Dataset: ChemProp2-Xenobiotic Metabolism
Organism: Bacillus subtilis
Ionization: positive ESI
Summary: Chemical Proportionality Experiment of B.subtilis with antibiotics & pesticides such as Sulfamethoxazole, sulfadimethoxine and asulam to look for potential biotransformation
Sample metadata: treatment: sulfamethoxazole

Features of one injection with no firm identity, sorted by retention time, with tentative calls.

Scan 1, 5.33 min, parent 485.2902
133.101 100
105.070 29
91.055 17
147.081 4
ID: [M+H]+ of C29H40O6, probably CCCc1ccc(C2OC(C(O)CO)C3OC(c4ccc(CCC)cc4)OC(CCC)C3O2)cc1. Class: Benzene and substituted derivatives. (p = 0.87).
Peak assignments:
m/z 133.101 C10H13+
m/z 105.070 C8H9+
m/z 91.055 C7H7+ benzyl/tropylium
Chance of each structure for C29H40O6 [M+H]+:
CCCc1ccc(C2OC(C(O)CO)C3OC(c4ccc(CCC)cc4)OC(CCC)C3O2)cc1, p=0.87
none of these, p=0.13

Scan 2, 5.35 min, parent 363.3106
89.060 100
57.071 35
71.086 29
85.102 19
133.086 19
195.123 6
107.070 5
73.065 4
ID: Likely 3,6,9,12-Tetraoxatetracosan-1-ol, CCCCCCCCCCCCOCCOCCOCCOCCO or a close isomer (C20H42O5, [M+H]+). Class: Organooxygen compounds. (p = 0.89).
Peak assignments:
m/z 195.123 C8H19O5+
m/z 107.070 C4H11O3+
m/z 85.102 C6H13+
m/z 71.086 C5H11+
m/z 57.071 C4H9+
Chance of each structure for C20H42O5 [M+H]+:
3,6,9,12-Tetraoxatetracosan-1-ol, CCCCCCCCCCCCOCCOCCOCCOCCO, p=0.89
none of these, p=0.11

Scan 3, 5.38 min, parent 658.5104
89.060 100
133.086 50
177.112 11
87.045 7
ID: Likely formula C33H68O11 ([M+NH4]+, ion C33H72NO11+). Class: Organooxygen compounds. (p = 0.78).
Peak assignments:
m/z 177.112 C8H17O4+
m/z 133.086 C6H13O3+
m/z 89.060 C4H9O2+
m/z 87.045 C4H7O2+
Chance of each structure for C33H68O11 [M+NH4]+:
C13-Alcohol-10-ethoxylate, CCCCCCCCCCCCCOCCOCCOCCOCCOCCOCCOCCOCCOCCOCCO, p=0.23
CCCCCCCCCCCC(C)OCCOCCOCCOCCOCCOCCOCCOCCOCCOCCO, p=0.20
CC(C)CCCCCCCCCCOCCOCCOCCOCCOCCOCCOCCOCCOCCOCCO, p=0.05
none of these, p=0.52

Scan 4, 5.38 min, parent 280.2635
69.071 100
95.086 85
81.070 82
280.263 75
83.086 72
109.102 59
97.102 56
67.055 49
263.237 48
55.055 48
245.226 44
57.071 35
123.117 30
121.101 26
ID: Tentatively the lipid FA 18:2 amide (C18H33NO, [M+H]+). (p = 0.66).
Peak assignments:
m/z 280.263 C18H34NO+ (precursor)
m/z 263.237 C18H31O+ loss of NH3
m/z 245.226 C18H29+ loss of H2O + NH3
m/z 123.117 C9H15+
m/z 121.101 C9H13+
m/z 109.102 C8H13+
m/z 97.102 C7H13+
m/z 95.086 C7H11+
m/z 83.086 C6H11+
m/z 81.070 C6H9+
m/z 69.071 C5H9+
m/z 67.055 C5H7+
m/z 57.071 C4H9+
m/z 55.055 C4H7+

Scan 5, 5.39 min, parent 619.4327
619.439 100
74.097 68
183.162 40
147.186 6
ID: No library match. Candidate ion formulas, none certain: C35H59N2O7+ (73% of fragment height). Small ions: 74.097 C4H12N+.

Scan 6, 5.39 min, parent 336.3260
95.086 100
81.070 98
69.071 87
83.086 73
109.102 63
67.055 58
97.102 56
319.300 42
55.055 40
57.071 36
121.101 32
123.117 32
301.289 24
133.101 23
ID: Tentatively the lipid FA 22:2 amide (C22H41NO, [M+H]+). (p = 0.61).
Peak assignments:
m/z 319.300 C22H39O+ loss of NH3
m/z 301.289 C22H37+ loss of H2O + NH3
m/z 133.101 C10H13+
m/z 123.117 C9H15+
m/z 121.101 C9H13+
m/z 109.102 C8H13+
m/z 97.102 C7H13+
m/z 95.086 C7H11+
m/z 83.086 C6H11+
m/z 81.070 C6H9+
m/z 69.071 C5H9+
m/z 67.055 C5H7+
m/z 57.071 C4H9+
m/z 55.055 C4H7+

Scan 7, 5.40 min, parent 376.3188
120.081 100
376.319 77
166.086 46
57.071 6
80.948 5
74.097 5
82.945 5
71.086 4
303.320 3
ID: Best ion formula, uncertain: C22H43NNaO2+. Another ion of the same compound would help confirm this. (p = 0.81).
Peak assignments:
m/z 376.319 C22H43NNaO2+ (precursor)
m/z 120.081 C8H10N+
m/z 74.097 C4H12N+
m/z 57.071 C4H9+

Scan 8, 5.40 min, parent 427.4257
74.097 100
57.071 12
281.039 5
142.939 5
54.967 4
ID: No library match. Candidate ion formulas, none certain: C26H55N2O2+ (50% of fragment height). Small ions: 74.097 C4H12N+.

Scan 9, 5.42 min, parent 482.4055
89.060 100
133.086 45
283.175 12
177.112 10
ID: Likely formula C25H52O7 ([M+NH4]+, ion C25H56NO7+). Class: Organooxygen compounds. (p = 0.89).
Peak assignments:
m/z 283.175 C12H27O7+
Chance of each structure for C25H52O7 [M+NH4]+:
CCCCCCCCCCCCCOCCOCCOCCOCCOCCOCCO, p=0.27
CCCCCCCCCCCC(C)OCCOCCOCCOCCOCCOCCO (in silico), p=0.08
none of these, p=0.65

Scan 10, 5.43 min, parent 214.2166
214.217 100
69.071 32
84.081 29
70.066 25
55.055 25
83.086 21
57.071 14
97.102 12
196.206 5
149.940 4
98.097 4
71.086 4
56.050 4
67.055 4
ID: Likely formula C13H27NO ([M+H]+, ion C13H28NO+). (p = 0.79).
Peak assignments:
m/z 214.217 C13H28NO+ (precursor)
m/z 196.206 C13H26N+ loss of H2O
m/z 98.097 C6H12N+
m/z 97.102 C7H13+
m/z 84.081 C5H10N+
m/z 83.086 C6H11+
m/z 71.086 C5H11+
m/z 70.066 C4H8N+
m/z 69.071 C5H9+
m/z 67.055 C5H7+
m/z 57.071 C4H9+
m/z 56.050 C3H6N+
m/z 55.055 C4H7+

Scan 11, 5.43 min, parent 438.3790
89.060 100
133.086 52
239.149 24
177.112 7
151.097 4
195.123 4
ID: Likely formula C23H48O6 ([M+NH4]+, ion C23H52NO6+). Class: Organooxygen compounds. (p = 0.89).
Peak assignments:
m/z 239.149 C10H23O6+
m/z 151.097 C6H15O4+
Chance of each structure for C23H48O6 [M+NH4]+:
2-[2-[2-[2-(2-tridecoxyethoxy)ethoxy]ethoxy]ethoxy]ethanol, CCCCCCCCCCCCCOCCOCCOCCOCCOCCO, p=0.20
CCCCCCCCCCCC(C)OCCOCCOCCOCCOCCO (in silico), p=0.11
none of these, p=0.69

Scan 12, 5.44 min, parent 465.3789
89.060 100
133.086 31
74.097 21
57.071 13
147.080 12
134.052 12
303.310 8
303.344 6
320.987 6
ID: Likely formula C25H52O7 ([M+H]+, ion C25H53O7+). Class: Organooxygen compounds. (p = 0.76).
Peak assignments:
m/z 147.080 C10H11O+
m/z 57.071 C4H9+
Chance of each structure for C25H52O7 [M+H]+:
CCCCCCCCCCCCCOCCOCCOCCOCCOCCOCCO, p=0.51
CC(C)CCCCCCCCCCOCCOCCOCCOCCOCCOCCO, p=0.04
none of these, p=0.45

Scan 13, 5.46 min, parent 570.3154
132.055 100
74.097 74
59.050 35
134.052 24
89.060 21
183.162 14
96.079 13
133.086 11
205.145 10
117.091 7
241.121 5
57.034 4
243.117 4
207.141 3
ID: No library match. No formula scored well. Small ions: 133.086 C6H13O3+, 117.091 C6H13O2+, 89.060 C4H9O2+.

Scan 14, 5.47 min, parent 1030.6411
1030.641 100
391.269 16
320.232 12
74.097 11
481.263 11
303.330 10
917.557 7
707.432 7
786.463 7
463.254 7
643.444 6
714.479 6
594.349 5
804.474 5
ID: Likely formula C51H89N7O13 ([M+Na]+, ion C51H89N7NaO13+). (p = 0.95).
Peak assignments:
m/z 1030.641 C51H89N7NaO13+ (precursor)
m/z 917.557 C45H78N6NaO12+
m/z 74.097 C4H12N+
Chance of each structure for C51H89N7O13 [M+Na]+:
Surfactin A, CC(C)CCCCCCCC1CC(=O)NC(CCC(=O)O)C(=O)NC(CC(C)C)C(=O)NC(CC(C)C)C(=O)NC(C(C)C)C(=O)NC(CC(=O)O)C(=O)NC(CC(C)C)C(=O)NC(CC(C)C)C(=O)O1, p=0.17
CCC(C)C1NC(=O)C(CC(C)C)NC(=O)C(CC(=O)O)NC(=O)C(C(C)C)NC(=O)C(CC(C)C)NC(=O)C(CC(C)C)NC(=O)C(CCC(=O)O)NC(=O)CC(CCCCCCCC(C)C)OC1=O, p=0.08
CCC(C)CCCCCCC1CC(=O)NC(CCC(=O)O)C(=O)NC(CC(C)C)C(=O)NC(CC(C)C)C(=O)NC(C(C)C)C(=O)NC(CC(=O)O)C(=O)NC(CC(C)C)C(=O)NC(CC(C)C)C(=O)O1, p=0.08
CCC(C)CCCCCCC1CC(=O)NC(CCC(=O)O)C(=O)NC(CC(C)C)C(=O)NC(CC(C)C)C(=O)NC(C(C)C)C(=O)NC(CC(=O)O)C(=O)NC(CC(C)C)C(=O)NC(C(C)CC)C(=O)O1, p=0.06
Gageostatin C, CCC(C)CC(C)CCCC=CC(=O)NC(CCC(=O)O)C(=O)NC(CC(C)C)C(=O)NC(CC(C)C)C(=O)NC(C(=O)NC(CC(=O)O)C(=O)NC(CC(C)C)C(=O)NC(CC(C)C)C(=O)O)C(C)C, p=0.03
none of these, p=0.58

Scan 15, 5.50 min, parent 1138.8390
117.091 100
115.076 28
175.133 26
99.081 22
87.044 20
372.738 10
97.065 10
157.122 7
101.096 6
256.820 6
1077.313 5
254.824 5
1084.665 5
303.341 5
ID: [M+NH4]+ of C57H116O20; best candidate, uncertain: CC(O)COC(C)COC(C)COC(C)COC(C)COC(C)COC(C)COC(C)COC(C)COC(C)COC(C)COC(C)COC(C)COC(C)COC(C)COC(C)COC(C)COC(C)COC(C)CO. (p = 0.58).
Peak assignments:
m/z 175.133 C9H19O3+
m/z 117.091 C6H13O2+
m/z 115.076 C6H11O2+
m/z 101.096 C6H13O+
m/z 99.081 C6H11O+
m/z 97.065 C6H9O+
m/z 87.044 C4H7O2+
Chance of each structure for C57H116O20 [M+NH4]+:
CC(O)COC(C)COC(C)COC(C)COC(C)COC(C)COC(C)COC(C)COC(C)COC(C)COC(C)COC(C)COC(C)COC(C)COC(C)COC(C)COC(C)COC(C)COC(C)CO, p=0.58
none of these, p=0.42

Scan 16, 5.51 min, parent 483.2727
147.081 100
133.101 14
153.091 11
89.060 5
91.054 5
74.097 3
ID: Best ion formula, uncertain: C29H39O6+. A better scan would help confirm this. (p = 0.79).
Peak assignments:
m/z 153.091 C9H13O2+
m/z 147.081 C10H11O+
m/z 133.101 C10H13+
m/z 91.054 C7H7+

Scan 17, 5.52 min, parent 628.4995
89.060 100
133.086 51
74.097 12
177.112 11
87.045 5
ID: [M+NH4]+ of C32H66O10; a weak lead is CCCCCCCCCCCCCCOCCOCCOCCOCCOCCOCCOCCOCCOCCO or something close to it. Class: Organooxygen compounds. (p = 0.65).
Peak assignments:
m/z 177.112 C8H17O4+
m/z 133.086 C6H13O3+
m/z 89.060 C4H9O2+
m/z 87.045 C4H7O2+
Chance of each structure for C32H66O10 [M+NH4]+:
CCCCCCCCCCCCCCOCCOCCOCCOCCOCCOCCOCCOCCOCCO, p=0.65
none of these, p=0.35

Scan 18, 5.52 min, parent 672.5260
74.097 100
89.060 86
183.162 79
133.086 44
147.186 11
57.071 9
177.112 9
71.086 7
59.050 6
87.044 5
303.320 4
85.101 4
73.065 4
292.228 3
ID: Best ion formula, uncertain: C34H74NO11+. Class: Organooxygen compounds. (p = 0.87).
Peak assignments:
m/z 177.112 C8H17O4+
m/z 133.086 C6H13O3+
m/z 89.060 C4H9O2+
m/z 87.044 C4H7O2+
m/z 71.086 C5H11+
m/z 59.050 C3H7O+
m/z 57.071 C4H9+

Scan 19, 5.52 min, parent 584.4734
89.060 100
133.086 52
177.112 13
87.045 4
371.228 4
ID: [M+NH4]+ of C30H62O9; a weak lead is CCCCCCCCCCCCCCOCCOCCOCCOCCOCCOCCOCCOCCO or something close to it. Class: Organooxygen compounds. (p = 0.60).
Peak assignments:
m/z 371.228 C16H35O9+
m/z 177.112 C8H17O4+
m/z 133.086 C6H13O3+
m/z 89.060 C4H9O2+
m/z 87.045 C4H7O2+
Chance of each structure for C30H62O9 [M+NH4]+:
CCCCCCCCCCCCCCOCCOCCOCCOCCOCCOCCOCCOCCO, p=0.60
none of these, p=0.40

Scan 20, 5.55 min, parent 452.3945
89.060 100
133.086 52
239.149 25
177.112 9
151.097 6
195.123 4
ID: Likely CCCCCCCCCCCCCCOCCOCCOCCOCCOCCO or a close isomer (C24H50O6, [M+NH4]+). Class: Organooxygen compounds. (p = 0.75).
Peak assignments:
m/z 239.149 C10H23O6+
m/z 151.097 C6H15O4+
Chance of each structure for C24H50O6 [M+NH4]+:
CCCCCCCCCCCCCCOCCOCCOCCOCCOCCO, p=0.75
none of these, p=0.25

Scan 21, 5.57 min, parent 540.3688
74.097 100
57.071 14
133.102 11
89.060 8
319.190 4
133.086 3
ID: Best ion formula, uncertain: C33H50NO5+. The call may need more than this one scan. (p = 0.70).
Peak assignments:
m/z 319.190 C19H27O4+
m/z 133.102 C10H13+
m/z 74.097 C4H12N+
m/z 57.071 C4H9+
Chance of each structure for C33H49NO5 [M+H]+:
Phe-DCA, CC(CCC(=O)NC(Cc1ccccc1)C(=O)O)C1CCC2C3CCC4CC(O)CCC4(C)C3CC(O)C12C, p=0.14
none of these, p=0.86

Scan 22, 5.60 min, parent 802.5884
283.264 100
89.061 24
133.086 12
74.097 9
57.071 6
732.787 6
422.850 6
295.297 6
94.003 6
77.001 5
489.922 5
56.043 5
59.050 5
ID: [M+NH4]+ of C40H80O14; a weak lead is CCCCCCCCCCCCCCCC(=O)OCCOCCOCCOCCOCCOCCOCCOCCOCCOCCOCCOCCO or something close to it. Class: Fatty Acyls. (p = 0.69).
Peak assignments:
m/z 283.264 C18H35O2+
m/z 133.086 C6H13O3+
m/z 89.061 C4H9O2+
m/z 59.050 C3H7O+
m/z 57.071 C4H9+
Chance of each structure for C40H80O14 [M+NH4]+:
CCCCCCCCCCCCCCCC(=O)OCCOCCOCCOCCOCCOCCOCCOCCOCCOCCOCCOCCO, p=0.69
none of these, p=0.31

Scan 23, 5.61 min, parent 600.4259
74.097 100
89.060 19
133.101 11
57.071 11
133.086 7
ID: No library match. No formula scored well. Small ions: 133.101 C10H13+, 133.086 C6H13O3+, 89.060 C4H9O2+.

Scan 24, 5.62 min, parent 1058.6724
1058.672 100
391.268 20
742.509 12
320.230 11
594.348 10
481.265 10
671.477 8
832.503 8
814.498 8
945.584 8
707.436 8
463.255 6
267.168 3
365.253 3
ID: Likely formula C53H93N7O13 ([M+Na]+, ion C53H93N7NaO13+). Class: Peptidomimetics. (p = 0.98).
Peak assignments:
m/z 1058.672 C53H93N7NaO13+ (precursor)
m/z 945.584 C50H81N4O13+
m/z 814.498 C43H68N5O10+
m/z 365.253 C17H34N4NaO3+
m/z 320.230 C13H30N5O4+
Chance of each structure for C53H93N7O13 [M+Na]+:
Surfactin C, CC(C)CCCCCCCCCC1CC(O)=NC(CCC(=O)O)C(O)=NC(CC(C)C)C(O)=NC(CC(C)C)C(O)=NC(C(C)C)C(O)=NC(CC(=O)O)C(O)=NC(CC(C)C)C(O)=NC(CC(C)C)C(=O)O1, p=0.30
CC(C)CCCCCCCCCCC1OC(=O)C(CC(C)C)NC(=O)C(CC(C)C)NC(=O)C(CC(=O)O)NC(=O)C(C(C)C)NC(=O)C(CC(C)C)NC(=O)C(CC(C)C)NC(=O)C(CCC(=O)O)NC1=O, p=0.10
CCCCCCCCCCCCC1CC(=O)NC(CCC(=O)O)C(=O)NC(CC(C)C)C(=O)NC(CC(C)C)C(=O)NC(C(C)C)C(=O)NC(CC(=O)O)C(=O)NC(CC(C)C)C(=O)NC(CC(C)C)C(=O)O1, p=0.10
CCC(C)CCCCCCCCC1CC(O)=NC(CCC(=O)O)C(O)=NC(CC(C)C)C(O)=NC(CC(C)C)C(O)=NC(C(C)C)C(O)=NC(CC(=O)O)C(O)=NC(CC(C)C)C(O)=NC(CC(C)C)C(=O)O1, p=0.06
CCC(C)CCCCCCCCC1CC(=O)NC(CCC(=O)O)C(=O)NC(CC(C)C)C(=O)NC(CC(C)C)C(=O)NC(C(C)C)C(=O)NC(CC(=O)O)C(=O)NC(CC(C)C)C(=O)NC(C(C)CC)C(=O)O1, p=0.06
none of these, p=0.38

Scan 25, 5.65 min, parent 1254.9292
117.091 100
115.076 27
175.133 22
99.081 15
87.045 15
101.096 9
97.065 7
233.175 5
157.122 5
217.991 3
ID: [M+NH4]+ of C63H128O22, probably CC(O)COC(C)COC(C)COC(C)COC(C)COC(C)COC(C)COC(C)COC(C)COC(C)COC(C)COC(C)COC(C)COC(C)COC(C)COC(C)COC(C)COC(C)COC(C)COC(C)COC(C)CO. (p = 0.77).
Peak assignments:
m/z 233.175 C12H25O4+
m/z 175.133 C9H19O3+
m/z 157.122 C9H17O2+
m/z 117.091 C6H13O2+
m/z 115.076 C6H11O2+
m/z 101.096 C6H13O+
m/z 99.081 C6H11O+
m/z 97.065 C6H9O+
m/z 87.045 C4H7O2+
Chance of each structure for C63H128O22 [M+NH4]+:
CC(O)COC(C)COC(C)COC(C)COC(C)COC(C)COC(C)COC(C)COC(C)COC(C)COC(C)COC(C)COC(C)COC(C)COC(C)COC(C)COC(C)COC(C)COC(C)COC(C)COC(C)CO, p=0.77
none of these, p=0.23

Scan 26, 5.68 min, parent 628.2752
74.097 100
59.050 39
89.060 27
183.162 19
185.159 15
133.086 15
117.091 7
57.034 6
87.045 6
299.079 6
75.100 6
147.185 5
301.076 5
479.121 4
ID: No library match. No formula scored well. Small ions: 133.086 C6H13O3+, 117.091 C6H13O2+, 89.060 C4H9O2+, 87.045 C4H7O2+.

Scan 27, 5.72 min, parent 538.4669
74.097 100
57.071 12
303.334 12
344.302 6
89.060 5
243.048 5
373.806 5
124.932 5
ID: Best ion formula, uncertain: C29H64NO7+. A better scan would help confirm this. (p = 0.62).
Peak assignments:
m/z 57.071 C4H9+

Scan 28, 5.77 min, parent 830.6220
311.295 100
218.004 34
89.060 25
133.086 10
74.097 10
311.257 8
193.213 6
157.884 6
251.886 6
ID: [M+NH4]+ of C42H84O14; a weak lead is CCCCCCCCCCCCCCCCCC(=O)OCCOCCOCCOCCOCCOCCOCCOCCOCCOCCOCCOCCO or something close to it. Class: Fatty Acyls. (p = 0.69).
Peak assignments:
m/z 311.295 C20H39O2+
m/z 133.086 C6H13O3+
m/z 89.060 C4H9O2+
Chance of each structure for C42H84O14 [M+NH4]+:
CCCCCCCCCCCCCCCCCC(=O)OCCOCCOCCOCCOCCOCCOCCOCCOCCOCCOCCOCCO, p=0.69
none of these, p=0.31

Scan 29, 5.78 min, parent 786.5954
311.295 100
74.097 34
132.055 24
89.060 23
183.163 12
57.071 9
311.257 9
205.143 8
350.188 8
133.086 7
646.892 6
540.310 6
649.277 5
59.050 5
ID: Best ion formula, uncertain: C40H84NO13+. (p = 0.86).
Peak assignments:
m/z 311.295 C20H39O2+
m/z 205.143 C10H21O4+
m/z 133.086 C6H13O3+
m/z 89.060 C4H9O2+
m/z 59.050 C3H7O+
m/z 57.071 C4H9+
